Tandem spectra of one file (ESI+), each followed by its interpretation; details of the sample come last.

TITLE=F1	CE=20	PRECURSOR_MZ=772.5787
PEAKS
772.5804 [23.1] [precursor]
577.5165 [2.5]
197.0724 [2.5]
185.0761 [4.0]
184.0751 [100.0] [C12H10NO+]
Call: Tentative composition C43H83NO8P+. It comes off at 4.5 min.

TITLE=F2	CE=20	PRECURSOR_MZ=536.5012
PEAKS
520.4847 [3.8]
519.5009 [3.2]
518.5002 [8.2]
518.4805 [3.7]
335.0699 [3.3]
280.2839 [7.5]
280.2701 [5.3]
263.2578 [36.1]
262.2515 [100.0] [C18H32N+]
256.2600 [4.5]
251.2621 [3.4]
250.2475 [9.8]
233.2209 [4.3]
161.1299 [3.8]
119.0875 [5.6]
111.1189 [3.9]
109.0990 [5.4]
107.0840 [4.1]
Call: Tentatively the lipid Cer 34:2;O2 (C34H65NO3, [M+H]+). A better scan would help confirm this. It comes off at 4.5 min.

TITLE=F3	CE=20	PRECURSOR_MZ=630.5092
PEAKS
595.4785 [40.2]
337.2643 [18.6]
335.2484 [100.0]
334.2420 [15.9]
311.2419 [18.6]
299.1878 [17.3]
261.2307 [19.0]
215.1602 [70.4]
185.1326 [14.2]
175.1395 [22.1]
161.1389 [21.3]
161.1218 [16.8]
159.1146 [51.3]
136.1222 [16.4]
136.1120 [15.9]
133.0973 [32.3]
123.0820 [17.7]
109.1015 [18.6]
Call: The ion is C39H68NO5+. A better scan would help confirm this. Much of the strong signal is not assigned to this ion. It comes off at 4.5 min.

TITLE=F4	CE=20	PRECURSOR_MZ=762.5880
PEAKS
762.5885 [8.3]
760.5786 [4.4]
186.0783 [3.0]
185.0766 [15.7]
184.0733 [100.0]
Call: Likely the lipid PC 34:1 (C42H82NO8P, [M+H]+). What was isolated is the M+2 isotope of that ion. It comes off at 4.5 min.

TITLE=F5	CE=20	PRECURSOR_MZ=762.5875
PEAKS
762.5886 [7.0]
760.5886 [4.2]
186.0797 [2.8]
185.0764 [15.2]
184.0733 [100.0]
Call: Likely the lipid PC 34:1 (C42H82NO8P, [M+H]+). What was isolated is the M+2 isotope of that ion. It comes off at 4.5 min.

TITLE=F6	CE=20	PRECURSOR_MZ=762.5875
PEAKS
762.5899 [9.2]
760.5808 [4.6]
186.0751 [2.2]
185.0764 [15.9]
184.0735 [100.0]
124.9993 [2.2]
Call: Likely the lipid PC 34:1 (C42H82NO8P, [M+H]+). What was isolated is the M+2 isotope of that ion. It comes off at 4.5 min.

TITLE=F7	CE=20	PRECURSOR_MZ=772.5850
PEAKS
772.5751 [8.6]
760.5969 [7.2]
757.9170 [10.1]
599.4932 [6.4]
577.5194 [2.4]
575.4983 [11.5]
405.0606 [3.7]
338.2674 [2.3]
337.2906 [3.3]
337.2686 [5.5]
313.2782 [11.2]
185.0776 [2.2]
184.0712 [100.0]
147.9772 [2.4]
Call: The ion is C43H83NO8P+. A better scan would help confirm this. It comes off at 4.5 min.

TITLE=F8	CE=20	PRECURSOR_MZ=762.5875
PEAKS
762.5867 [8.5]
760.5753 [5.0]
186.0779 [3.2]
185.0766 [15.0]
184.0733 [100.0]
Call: Likely the lipid PC 34:1 (C42H82NO8P, [M+H]+). What was isolated is the M+2 isotope of that ion. It comes off at 4.5 min.

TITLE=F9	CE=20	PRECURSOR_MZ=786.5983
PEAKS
786.6006 [24.6] [precursor]
185.0792 [5.4]
184.0737 [100.0] [C5H15NO4P+]
Call: The ion is C44H85NO8P+. Likely class: Glycerophospholipids. A better scan would help confirm this. It comes off at 4.5 min.

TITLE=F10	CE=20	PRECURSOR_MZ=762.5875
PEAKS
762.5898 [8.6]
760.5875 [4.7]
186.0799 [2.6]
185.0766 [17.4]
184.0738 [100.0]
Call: Likely the lipid PC 34:1 (C42H82NO8P, [M+H]+). What was isolated is the M+2 isotope of that ion. It comes off at 4.6 min.

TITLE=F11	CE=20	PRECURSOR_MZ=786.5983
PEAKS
786.5977 [24.4] [precursor]
185.0755 [6.1]
184.0730 [100.0] [C5H15NO4P+]
Call: Tentative composition C44H85NO8P+. Likely class: Glycerophospholipids. It comes off at 4.6 min.

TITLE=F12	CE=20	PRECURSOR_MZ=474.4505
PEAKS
440.3971 [17.4]
439.4156 [100.0] [C28H55O3+ loss of H2O + NH3]
383.4131 [5.3]
365.3846 [4.6]
347.3809 [11.7]
347.3491 [6.4]
235.2404 [5.7] [C17H31+]
177.0619 [4.6]
177.0521 [5.1]
169.1585 [5.9] [C11H21O+]
167.1452 [6.6]
155.1764 [4.4]
139.1422 [4.2]
137.1423 [14.4]
125.1409 [7.8]
123.1172 [17.6] [C9H15+]
110.1001 [8.9]
109.0995 [30.5]
Call: Likely the lipid MG 25:0 (C28H56O4, [M+NH4]+). It comes off at 4.6 min.

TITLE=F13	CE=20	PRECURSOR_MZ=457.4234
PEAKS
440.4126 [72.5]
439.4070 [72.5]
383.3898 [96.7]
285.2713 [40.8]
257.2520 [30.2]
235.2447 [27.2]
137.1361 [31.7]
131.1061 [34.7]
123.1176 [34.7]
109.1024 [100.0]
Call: The ion is C28H57O4+. It comes off at 4.6 min.

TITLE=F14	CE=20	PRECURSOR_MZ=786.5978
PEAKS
786.5972 [24.3] [precursor]
185.0765 [5.8]
184.0734 [100.0] [C5H15NO4P+]
Call: The ion is C44H85NO8P+. Likely class: Glycerophospholipids. A better scan would help confirm this. It comes off at 4.6 min.

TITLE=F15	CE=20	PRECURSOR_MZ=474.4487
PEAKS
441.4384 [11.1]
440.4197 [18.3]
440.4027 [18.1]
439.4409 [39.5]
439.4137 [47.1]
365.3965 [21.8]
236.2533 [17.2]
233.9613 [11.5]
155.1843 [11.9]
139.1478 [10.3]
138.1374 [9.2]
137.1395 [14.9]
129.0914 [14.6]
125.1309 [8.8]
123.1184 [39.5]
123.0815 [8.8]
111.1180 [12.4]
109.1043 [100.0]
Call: Tentative composition C28H60NO4+. Another ion of the same compound would help confirm this. Much of the strong signal is not assigned to this ion. It comes off at 4.6 min.

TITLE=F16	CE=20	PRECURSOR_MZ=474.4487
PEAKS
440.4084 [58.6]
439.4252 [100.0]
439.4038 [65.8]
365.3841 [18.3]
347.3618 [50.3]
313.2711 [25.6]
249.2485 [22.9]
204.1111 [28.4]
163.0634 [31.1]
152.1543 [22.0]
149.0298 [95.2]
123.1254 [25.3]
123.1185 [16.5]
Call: Tentative composition C28H60NO4+. Another ion of the same compound would help confirm this. Much of the strong signal is not assigned to this ion. It comes off at 4.6 min.

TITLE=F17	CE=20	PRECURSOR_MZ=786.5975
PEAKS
786.5988 [22.7] [precursor]
185.0774 [5.7]
184.0736 [100.0] [C5H15NO4P+]
Call: The ion is C44H85NO8P+. Likely class: Glycerophospholipids. A better scan would help confirm this. It comes off at 4.6 min.

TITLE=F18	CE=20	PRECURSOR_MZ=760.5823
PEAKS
760.5817 [21.2] [precursor]
185.0770 [6.4]
184.0736 [100.0] [C5H15NO4P+]
Call: Likely the lipid PC 34:1 (C42H82NO8P, [M+H]+). It comes off at 4.6 min.

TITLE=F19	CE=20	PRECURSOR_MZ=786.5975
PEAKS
786.5958 [24.5] [precursor]
185.0767 [6.6]
184.0734 [100.0] [C5H15NO4P+]
Call: The ion is C44H85NO8P+. Likely class: Glycerophospholipids. A better scan would help confirm this. It comes off at 4.6 min.

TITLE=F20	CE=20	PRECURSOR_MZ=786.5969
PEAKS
786.5972 [23.2] [precursor]
185.0770 [5.9]
184.0737 [100.0] [C5H15NO4P+]
Call: Tentative composition C44H85NO8P+. Likely class: Glycerophospholipids. It comes off at 4.6 min.

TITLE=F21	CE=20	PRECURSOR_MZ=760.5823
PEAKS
760.5815 [23.4] [precursor]
185.0757 [7.8]
184.0737 [100.0] [C5H15NO4P+]
Call: Ion C42H83NO8P+, likely [M+H]+ of C42H82NO8P; structure open. Likely class: Glycerophospholipids. It comes off at 4.6 min.

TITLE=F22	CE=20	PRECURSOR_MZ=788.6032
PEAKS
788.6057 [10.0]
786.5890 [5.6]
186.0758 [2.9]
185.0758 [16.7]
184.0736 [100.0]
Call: The ion is C44H85NO8P+. Likely class: Glycerophospholipids. What was isolated is the M+2 isotope of that ion. It comes off at 4.6 min.

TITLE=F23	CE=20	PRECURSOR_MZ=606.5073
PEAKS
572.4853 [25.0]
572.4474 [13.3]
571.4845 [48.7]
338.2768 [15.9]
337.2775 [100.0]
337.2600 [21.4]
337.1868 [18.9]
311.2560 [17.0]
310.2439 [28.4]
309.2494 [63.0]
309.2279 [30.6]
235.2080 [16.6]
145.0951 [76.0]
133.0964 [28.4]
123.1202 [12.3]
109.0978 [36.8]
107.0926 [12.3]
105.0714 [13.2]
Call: The ion is C37H68NO5+. Much of the strong signal is not assigned to this ion. It comes off at 4.6 min.

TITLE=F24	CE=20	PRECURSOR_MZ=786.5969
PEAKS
786.5995 [23.9] [precursor]
185.0764 [6.3]
184.0735 [100.0] [C5H15NO4P+]
Call: Tentative composition C44H85NO8P+. Likely class: Glycerophospholipids. It comes off at 4.6 min.

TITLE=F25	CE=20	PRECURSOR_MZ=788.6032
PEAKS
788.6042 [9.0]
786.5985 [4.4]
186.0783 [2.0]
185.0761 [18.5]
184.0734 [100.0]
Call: The ion is C44H85NO8P+. Likely class: Glycerophospholipids. What was isolated is the M+2 isotope of that ion. It comes off at 4.6 min.

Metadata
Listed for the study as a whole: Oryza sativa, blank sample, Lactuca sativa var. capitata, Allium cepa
Mass spectrometer: Waters Xevo G2 Q-Tof
This injection: organism: Cucurbita maxima; tissue: seed
Data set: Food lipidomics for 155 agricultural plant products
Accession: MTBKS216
